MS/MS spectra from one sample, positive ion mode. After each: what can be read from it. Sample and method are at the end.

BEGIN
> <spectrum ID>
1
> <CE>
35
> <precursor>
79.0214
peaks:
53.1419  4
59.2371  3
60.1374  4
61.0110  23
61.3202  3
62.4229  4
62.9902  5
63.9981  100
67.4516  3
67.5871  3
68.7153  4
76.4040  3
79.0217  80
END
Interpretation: Dimethyl sulfoxide, C[S+](C)[O-]; C2H6OS, [M+H]+. No standard was run. Retention 7.7 min.
Ranked candidates for C2H6OS [M+H]+: Dimethyl sulfoxide, C[S+](C)[O-], p=0.91; something else, p=0.09
Peaks: 61.0110: C2H5S+; 62.9902: CH3OS+; 79.0217: C2H7OS+ (precursor)

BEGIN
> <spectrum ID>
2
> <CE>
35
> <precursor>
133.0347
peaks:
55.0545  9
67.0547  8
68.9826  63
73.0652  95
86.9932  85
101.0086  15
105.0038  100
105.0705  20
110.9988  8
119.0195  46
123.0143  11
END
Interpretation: Probably not a sample metabolite as such: magnesium adduct ion, MgC3H9O4+. The spectrum may be mixed. Retention 7.8 min.

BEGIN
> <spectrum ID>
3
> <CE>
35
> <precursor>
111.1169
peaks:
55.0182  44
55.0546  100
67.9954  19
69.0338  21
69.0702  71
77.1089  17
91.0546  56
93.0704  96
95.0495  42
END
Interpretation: Ion formula C8H15+; adduct and structure open. The spectrum may be mixed. Retention 7.8 min.

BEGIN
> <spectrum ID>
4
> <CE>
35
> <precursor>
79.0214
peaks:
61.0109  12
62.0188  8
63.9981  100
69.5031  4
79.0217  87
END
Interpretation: Dimethyl sulfoxide, C[S+](C)[O-]; C2H6OS, [M+H]+. No standard was run. Retention 7.8 min.
Ranked candidates for C2H6OS [M+H]+: Dimethyl sulfoxide, C[S+](C)[O-], p=0.90; something else, p=0.10
Peaks: 61.0109: C2H5S+; 79.0217: C2H7OS+ (precursor)

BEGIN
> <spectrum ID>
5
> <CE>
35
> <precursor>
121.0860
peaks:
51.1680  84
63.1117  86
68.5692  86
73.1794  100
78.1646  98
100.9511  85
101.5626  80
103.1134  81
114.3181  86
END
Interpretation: Ion formula probably C5H13O3+. This scan alone may not settle the call. Much of the strong signal is not assigned to this ion. The spectrum may be mixed. Retention 7.8 min.

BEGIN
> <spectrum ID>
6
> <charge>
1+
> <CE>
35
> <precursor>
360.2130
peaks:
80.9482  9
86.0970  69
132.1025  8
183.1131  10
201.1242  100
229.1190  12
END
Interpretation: [M+H]+ of C16H29N3O6; a weak lead is Asp-Ile-Ile, CCC(C)C(NC(=O)C(NC(=O)C(N)CC(=O)O)C(C)CC)C(=O)O or something close to it. Retention 7.8 min.
Peaks: 86.0970: C5H12N+; 132.1025: C6H14NO2+; 183.1131: C9H15N2O2+; 201.1242: C9H17N2O3+; 229.1190: C10H17N2O4+

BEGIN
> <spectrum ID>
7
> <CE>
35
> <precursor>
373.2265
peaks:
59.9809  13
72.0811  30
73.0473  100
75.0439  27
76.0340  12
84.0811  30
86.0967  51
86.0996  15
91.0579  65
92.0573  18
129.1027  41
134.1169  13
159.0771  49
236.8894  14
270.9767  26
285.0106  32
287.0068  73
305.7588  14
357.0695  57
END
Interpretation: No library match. No formula scored well. By mass alone: 159.0771 C6H11N2O3+, 129.1027 C6H13N2O+, 86.0967 C5H12N+, 84.0811 C5H10N+, 75.0439 C3H7O2+, 72.0811 C4H10N+. The spectrum may be mixed. Retention 7.8 min.

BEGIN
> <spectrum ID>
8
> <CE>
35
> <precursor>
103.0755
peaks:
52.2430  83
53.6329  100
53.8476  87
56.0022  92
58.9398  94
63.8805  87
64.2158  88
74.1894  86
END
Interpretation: Ion formula probably C5H11O2+. This scan alone may not settle the call. Much of the strong signal is not assigned to this ion. Retention 7.7 min.

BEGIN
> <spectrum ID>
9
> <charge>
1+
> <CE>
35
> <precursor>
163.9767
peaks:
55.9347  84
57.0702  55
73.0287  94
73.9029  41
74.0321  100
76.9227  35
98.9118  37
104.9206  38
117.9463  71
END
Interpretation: Probably not a sample metabolite as such: iron adduct ion, FeC3H8O4+. Retention 7.8 min.

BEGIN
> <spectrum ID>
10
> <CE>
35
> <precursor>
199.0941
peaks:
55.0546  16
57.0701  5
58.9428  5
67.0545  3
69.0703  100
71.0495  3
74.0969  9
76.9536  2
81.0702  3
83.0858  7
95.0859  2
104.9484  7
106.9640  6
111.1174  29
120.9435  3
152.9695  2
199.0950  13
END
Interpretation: Ion C8H16NaO4+, likely [M+Na]+ of C8H16O4; structure open. This ion alone may not settle the call. The spectrum may be mixed. Retention 7.8 min.
Peaks: 55.0546: C4H7+; 57.0701: C4H9+; 69.0703: C5H9+; 83.0858: C6H11+; 199.0950: C8H16NaO4+ (precursor)

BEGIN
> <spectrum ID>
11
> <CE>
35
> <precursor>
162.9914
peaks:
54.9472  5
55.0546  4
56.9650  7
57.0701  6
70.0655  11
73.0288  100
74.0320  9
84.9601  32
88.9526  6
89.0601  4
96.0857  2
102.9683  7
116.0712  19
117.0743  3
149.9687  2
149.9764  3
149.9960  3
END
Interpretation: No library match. No formula scored well. The spectrum may be mixed. Retention 7.8 min.

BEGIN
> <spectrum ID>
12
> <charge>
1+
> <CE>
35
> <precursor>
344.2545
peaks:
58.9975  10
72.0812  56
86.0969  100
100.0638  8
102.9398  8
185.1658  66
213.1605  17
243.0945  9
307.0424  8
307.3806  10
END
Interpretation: [M+H]+ of C17H33N3O4; a weak lead is Val-Leu-Ile, CCC(C)C(NC(=O)C(CC(C)C)NC(=O)C(N)C(C)C)C(=O)O or something close to it. Class: Polypeptides. Retention 7.8 min.
Ranked candidates for C17H33N3O4 [M+H]+: Val-Ile-Ile, CCC(C)C(NC(=O)C(NC(=O)C(N)C(C)C)C(C)CC)C(=O)O, p=0.06; Val-Ile-Leu, CCC(C)C(NC(=O)C(N)C(C)C)C(=O)NC(CC(C)C)C(=O)O, p=0.04; Val-Leu-Ile, CCC(C)C(NC(=O)C(CC(C)C)NC(=O)C(N)C(C)C)C(=O)O, p=0.03; something else, p=0.87
Peaks: 72.0812: C4H10N+; 86.0969: C5H12N+; 185.1658: C10H21N2O+; 213.1605: C11H21N2O2+

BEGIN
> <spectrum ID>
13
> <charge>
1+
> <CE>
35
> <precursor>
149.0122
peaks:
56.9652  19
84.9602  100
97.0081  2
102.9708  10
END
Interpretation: Probably not a sample metabolite as such: calcium adduct ion, CaC3H9O4+. The spectrum may be mixed. Retention 7.7 min.

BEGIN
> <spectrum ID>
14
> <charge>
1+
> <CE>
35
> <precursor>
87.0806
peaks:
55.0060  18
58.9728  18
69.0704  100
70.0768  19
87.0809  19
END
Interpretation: Ion C5H11O+, likely [M+H]+ of C5H10O; structure open. Retention 7.9 min.
Ranked candidates for C5H10O [M+H]+: Cyclopentanol, OC1CCCC1, p=0.26; something else, p=0.74
Peaks: 69.0704: C5H9+; 87.0809: C5H11O+ (precursor)

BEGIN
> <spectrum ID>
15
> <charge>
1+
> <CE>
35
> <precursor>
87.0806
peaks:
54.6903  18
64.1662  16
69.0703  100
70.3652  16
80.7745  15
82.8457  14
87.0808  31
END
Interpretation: Ion C5H11O+, likely [M+H]+ of C5H10O; structure open. This scan alone may not settle the call. Retention 7.7 min.
Ranked candidates for C5H10O [M+H]+: Cyclopentanol, OC1CCCC1, p=0.29; 2-methyl-3-buten-2-ol, C=CC(C)(C)O, p=0.07; something else, p=0.64
Peaks: 69.0703: C5H9+; 87.0808: C5H11O+ (precursor)

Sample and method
Organism: Vibrio cholerae
MS platform: Thermo Fusion Orbitrap
Method: rp pos
Material: bacterial cells
Strain: N16961 background
Sample: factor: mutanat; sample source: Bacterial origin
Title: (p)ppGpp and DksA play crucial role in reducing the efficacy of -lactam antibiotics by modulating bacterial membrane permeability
